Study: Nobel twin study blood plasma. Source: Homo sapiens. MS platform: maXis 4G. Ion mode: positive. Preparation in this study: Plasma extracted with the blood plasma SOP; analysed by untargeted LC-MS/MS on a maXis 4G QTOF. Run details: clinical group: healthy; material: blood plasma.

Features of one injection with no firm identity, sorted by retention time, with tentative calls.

{"Id": 1, "ParentMz": 854.5692, "RetentionTimeS": 752, "peaks": [[86.0967, 0.042, "C5H12N+"], [124.9993, 0.055], [184.0730, 1.000], [185.0769, 0.079], [832.5908, 0.046], [833.5936, 0.041], [834.5950, 0.028], [854.5711, 0.145, "C48H82NNaO8P+ (precursor)"]]}
Interpretation: Best ion formula, uncertain: C48H82NNaO8P+. This ion alone may not settle the call. Estimated probability 0.63.

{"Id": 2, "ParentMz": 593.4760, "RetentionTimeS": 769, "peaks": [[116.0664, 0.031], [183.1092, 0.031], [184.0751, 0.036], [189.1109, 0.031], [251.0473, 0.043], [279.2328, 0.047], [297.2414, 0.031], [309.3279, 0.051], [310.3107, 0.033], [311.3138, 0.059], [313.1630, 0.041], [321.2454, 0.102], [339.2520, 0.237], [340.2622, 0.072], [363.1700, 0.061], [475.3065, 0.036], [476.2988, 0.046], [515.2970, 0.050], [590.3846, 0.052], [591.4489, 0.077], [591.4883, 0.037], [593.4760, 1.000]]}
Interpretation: Best ion formula, uncertain: C34H66NaO6+. This ion alone may not settle the call.

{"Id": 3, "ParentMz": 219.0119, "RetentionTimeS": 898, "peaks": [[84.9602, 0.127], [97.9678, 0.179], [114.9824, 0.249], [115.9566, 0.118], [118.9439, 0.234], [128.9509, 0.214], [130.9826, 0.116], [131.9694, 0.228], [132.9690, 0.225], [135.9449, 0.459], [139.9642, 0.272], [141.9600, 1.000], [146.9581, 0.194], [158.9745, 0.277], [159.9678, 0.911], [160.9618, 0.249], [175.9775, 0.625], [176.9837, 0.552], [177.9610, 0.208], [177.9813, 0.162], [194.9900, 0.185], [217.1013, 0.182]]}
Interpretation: Reads as inorganic or metal-containing ion. Estimated probability 0.65.

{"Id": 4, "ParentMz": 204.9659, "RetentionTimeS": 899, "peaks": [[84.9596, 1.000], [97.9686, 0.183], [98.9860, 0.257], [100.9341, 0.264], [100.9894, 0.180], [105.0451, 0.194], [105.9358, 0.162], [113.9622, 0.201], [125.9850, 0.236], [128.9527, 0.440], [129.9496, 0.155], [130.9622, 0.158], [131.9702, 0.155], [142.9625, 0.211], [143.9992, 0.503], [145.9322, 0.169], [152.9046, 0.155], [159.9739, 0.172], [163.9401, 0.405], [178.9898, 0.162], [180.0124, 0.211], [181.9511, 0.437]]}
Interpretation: Reads as inorganic or metal-containing ion. Estimated probability 0.65.
